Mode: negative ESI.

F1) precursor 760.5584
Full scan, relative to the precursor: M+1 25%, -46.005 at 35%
89.024 21 C3H5O3-
101.024 5
113.024 6
119.034 12
152.995 7
251.203 20 C16H27O2-
253.218 39 C16H29O2-
255.233 12
271.229 100 C16H31O3-
281.250 66 C18H33O2-
283.265 4 C18H35O2-
289.891 4
391.225 5
486.034 5
534.491 19 C34H64NO3-
552.501 9 C34H66NO4-
673.478 6
700.532 25
714.556 31 C40H76NO9- loss of CH2O2
Result: Best ion formula, uncertain: C41H78NO11-. Another ion of the same compound would help confirm this. Retention 558 s. CE 25.

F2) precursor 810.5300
152.995 5
257.228 17 C19H29-
283.267 5
301.218 100 C20H29O2-
448.322 5 C23H47NO5P-
466.332 15
723.506 5
750.546 51
Result: Best ion formula, uncertain: C42H78NNaO10P-. Another ion of the same compound would help confirm this. The spectrum may be mixed. Retention 558 s. CE 25.

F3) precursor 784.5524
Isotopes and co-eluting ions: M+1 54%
78.958 7 O3P-
152.996 16 C3H6O5P-
253.218 22 C16H29O2-
255.235 22
265.224 6
277.218 100 C18H29O2-
279.236 8
281.250 9 C18H33O2-
283.266 16
301.952 12
305.252 7
307.765 6
391.229 11 C26H31O3-
464.317 11 C23H47NO6P-
483.280 6
697.484 21 C39H70O8P- loss of C4H9NO
724.534 43
Result: Tentatively the lipid PC O-34:4 (C42H78NO7P, [M+HCOO]-). Retention 559 s. CE 25.

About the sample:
Organism or sample type: Homo sapiens
MS platform: ABI Sciex 6600 TripleTOF
Sample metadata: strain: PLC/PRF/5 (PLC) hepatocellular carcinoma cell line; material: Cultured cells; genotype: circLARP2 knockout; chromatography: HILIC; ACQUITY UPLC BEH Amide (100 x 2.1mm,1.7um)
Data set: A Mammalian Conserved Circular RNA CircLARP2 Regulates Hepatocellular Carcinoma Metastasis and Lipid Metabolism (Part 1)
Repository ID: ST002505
